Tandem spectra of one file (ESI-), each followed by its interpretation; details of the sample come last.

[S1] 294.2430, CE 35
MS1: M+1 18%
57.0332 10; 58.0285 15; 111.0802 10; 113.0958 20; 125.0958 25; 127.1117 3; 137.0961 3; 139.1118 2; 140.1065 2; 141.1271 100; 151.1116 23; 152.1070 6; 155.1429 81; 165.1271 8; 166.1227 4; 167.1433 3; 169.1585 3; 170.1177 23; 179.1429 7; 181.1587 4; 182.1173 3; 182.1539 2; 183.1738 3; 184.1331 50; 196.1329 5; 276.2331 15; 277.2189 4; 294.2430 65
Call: Tentative composition C18H32NO2-. Possibly formed in the source. Observed at 1.8 min.

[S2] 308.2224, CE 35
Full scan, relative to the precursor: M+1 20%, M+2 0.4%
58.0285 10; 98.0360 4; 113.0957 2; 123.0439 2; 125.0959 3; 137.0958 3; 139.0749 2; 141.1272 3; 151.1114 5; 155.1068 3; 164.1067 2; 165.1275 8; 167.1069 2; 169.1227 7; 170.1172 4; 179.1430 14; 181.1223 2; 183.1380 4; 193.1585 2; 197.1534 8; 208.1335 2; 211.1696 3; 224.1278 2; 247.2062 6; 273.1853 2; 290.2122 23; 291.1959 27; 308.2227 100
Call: Tentative composition C18H30NO3-. Observed at 1.8 min.
Annotated peaks: 308.2227 C18H30NO3- (precursor); 291.1959 C18H27O3-; 290.2122 C18H28NO2-; 273.1853 C18H25O2-; 247.2062 C17H27O-; 211.1696 C13H23O2-; 208.1335 C12H18NO2-; 169.1227 C10H17O2-

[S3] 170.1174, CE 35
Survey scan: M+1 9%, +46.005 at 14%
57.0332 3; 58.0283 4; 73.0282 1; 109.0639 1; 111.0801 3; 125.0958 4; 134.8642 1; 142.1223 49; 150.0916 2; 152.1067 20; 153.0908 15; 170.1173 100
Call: Neutral losses: NH3 to 153.0908, H2O to 152.1067, CO to 142.1223. No confident formula. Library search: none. Observed at 1.8 min.

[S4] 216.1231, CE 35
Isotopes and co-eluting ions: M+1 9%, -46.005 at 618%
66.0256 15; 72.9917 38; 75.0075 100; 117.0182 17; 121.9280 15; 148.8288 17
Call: Tentative composition C10H18NO4-. Observed at 1.9 min.

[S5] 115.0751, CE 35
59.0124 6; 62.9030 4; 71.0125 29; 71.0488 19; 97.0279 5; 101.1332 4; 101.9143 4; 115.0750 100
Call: Neutral losses: C4H8 to 59.0124. No confident formula. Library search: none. Observed at 2.0 min.

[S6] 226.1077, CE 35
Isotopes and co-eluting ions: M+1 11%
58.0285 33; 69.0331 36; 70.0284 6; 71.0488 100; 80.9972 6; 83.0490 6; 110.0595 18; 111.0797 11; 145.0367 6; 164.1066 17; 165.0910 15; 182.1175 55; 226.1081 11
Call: Tentative composition C11H16NO4-. Observed at 2.2 min.

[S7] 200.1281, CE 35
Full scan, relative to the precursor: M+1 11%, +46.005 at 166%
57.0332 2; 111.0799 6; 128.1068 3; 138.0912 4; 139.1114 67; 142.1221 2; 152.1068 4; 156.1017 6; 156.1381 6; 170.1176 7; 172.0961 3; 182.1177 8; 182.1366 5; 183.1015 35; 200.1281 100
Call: Neutral losses: NH3 to 183.1015, H2O to 182.1177, CH2O to 170.1176. No confident formula. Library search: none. Observed at 2.3 min.

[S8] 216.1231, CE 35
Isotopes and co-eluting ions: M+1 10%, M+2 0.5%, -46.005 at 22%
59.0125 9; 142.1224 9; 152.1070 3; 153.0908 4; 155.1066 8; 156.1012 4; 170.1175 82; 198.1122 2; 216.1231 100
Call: Neutral losses: CH2O2 to 170.1175, C2H2O3 to 142.1224. No confident formula. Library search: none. Observed at 2.4 min.

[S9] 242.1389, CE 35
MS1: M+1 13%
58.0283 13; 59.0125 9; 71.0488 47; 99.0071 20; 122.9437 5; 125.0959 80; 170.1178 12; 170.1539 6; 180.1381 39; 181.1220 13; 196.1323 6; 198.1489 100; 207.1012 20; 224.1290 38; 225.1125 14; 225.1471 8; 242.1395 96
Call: Neutral losses: NH3 to 225.1125, H2O to 224.1290, CO2 to 198.1489. No confident formula. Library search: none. Observed at 2.4 min.

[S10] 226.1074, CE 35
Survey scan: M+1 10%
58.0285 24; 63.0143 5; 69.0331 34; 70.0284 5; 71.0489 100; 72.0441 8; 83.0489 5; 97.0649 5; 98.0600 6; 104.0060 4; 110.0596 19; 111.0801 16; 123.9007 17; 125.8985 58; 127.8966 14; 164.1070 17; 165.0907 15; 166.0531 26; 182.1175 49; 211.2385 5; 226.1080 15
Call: Tentative composition C11H16NO4-. Observed at 2.6 min.

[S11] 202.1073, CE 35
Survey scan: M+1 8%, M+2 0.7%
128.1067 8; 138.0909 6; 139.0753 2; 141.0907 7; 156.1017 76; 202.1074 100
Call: Neutral losses: CH2O2 to 156.1017, C2H2O3 to 128.1067. No confident formula. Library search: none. Observed at 2.7 min.

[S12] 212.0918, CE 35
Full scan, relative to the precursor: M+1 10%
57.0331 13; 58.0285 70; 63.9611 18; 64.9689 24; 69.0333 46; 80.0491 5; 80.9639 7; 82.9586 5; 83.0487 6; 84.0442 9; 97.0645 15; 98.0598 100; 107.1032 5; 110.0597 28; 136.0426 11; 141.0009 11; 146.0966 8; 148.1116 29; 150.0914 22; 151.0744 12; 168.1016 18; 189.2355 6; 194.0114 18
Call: Tentative composition C10H14NO4-. Observed at 2.8 min.

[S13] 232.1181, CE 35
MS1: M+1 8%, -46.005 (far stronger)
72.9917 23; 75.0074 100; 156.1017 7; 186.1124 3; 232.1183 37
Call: Tentative composition C10H18NO5-. Another ion of the same compound would help confirm this. Observed at 2.8 min.

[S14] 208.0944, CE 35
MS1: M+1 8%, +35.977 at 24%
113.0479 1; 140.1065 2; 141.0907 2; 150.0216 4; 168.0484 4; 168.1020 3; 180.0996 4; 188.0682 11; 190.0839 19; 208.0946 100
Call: Composition C9H15NNaO3-; not identified further. Another ion of the same compound would help confirm this. Observed at 2.8 min.

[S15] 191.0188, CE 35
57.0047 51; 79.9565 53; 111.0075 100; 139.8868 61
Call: Tentative composition C6H7O7-. The spectrum may be mixed. Observed at 3.0 min.

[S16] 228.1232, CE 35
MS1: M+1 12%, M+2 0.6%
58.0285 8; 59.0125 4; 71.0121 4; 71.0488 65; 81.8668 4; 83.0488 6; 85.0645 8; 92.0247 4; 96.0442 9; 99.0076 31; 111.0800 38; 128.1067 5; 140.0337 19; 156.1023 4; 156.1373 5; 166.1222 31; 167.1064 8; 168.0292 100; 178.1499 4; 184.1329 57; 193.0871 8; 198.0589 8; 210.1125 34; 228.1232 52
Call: Neutral losses: H2O to 210.1125, CO2 to 184.1329. No confident formula. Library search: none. Observed at 3.1 min.

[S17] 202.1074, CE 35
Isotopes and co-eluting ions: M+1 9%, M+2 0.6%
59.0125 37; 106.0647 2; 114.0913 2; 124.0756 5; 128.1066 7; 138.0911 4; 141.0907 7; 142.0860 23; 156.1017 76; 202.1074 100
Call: Neutral losses: CH2O2 to 156.1017, C2H4O2 to 142.0860. No confident formula. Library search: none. Observed at 3.2 min.

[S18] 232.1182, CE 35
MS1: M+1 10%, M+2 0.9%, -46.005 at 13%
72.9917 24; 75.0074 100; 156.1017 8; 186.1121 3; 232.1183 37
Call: Tentative composition C10H18NO5-. Another ion of the same compound would help confirm this. Observed at 3.2 min.

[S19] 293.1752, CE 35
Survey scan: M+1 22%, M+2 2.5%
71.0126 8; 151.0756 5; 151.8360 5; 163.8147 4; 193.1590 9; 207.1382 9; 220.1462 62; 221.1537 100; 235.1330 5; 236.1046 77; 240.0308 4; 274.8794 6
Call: Tentatively CC(C)(C)C1=CC(O)(CCC(=O)O)C=C(C(C)(C)C)C1=O or a related isomer (C17H26O4, [M-H]-). Observed at 3.7 min.
Annotated peaks: 236.1046 C13H16O4-•; 235.1330 C14H19O3-; 221.1537 C14H21O2-; 220.1462 C14H20O2-•; 207.1382 C13H19O2-; 193.1590 C13H21O-; 151.0756 C9H11O2-
Candidates for C17H26O4 [M-H]-, with the chance of each: CC(C)(C)C1=CC(O)(CCC(=O)O)C=C(C(C)(C)C)C1=O: 0.34; 2-(3,5-ditert-butyl-4-hydroxyphenoxy)propanoic acid, CC(Oc1cc(C(C)(C)C)c(O)c(C(C)(C)C)c1)C(=O)O: 0.10; something else: 0.56

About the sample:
Organism or sample type: Mus musculus
Acquired on: Thermo Q Exactive Orbitrap
Preparation in this study: Tissue homogenized in cold 80% methanol, dried, reconstituted in 50% acetonitrile; HILIC (ZIC-pHILIC) on Vanquish UHPLC with Q Exactive, polarity switching, 13C-glucose tracing.
Genotype: wild type
Material: placenta
Method: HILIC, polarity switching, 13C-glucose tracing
Sample metadata: chromatography: HILIC; SeQuant ZIC-HILIC (150 x 2.1mm,5um)
Study: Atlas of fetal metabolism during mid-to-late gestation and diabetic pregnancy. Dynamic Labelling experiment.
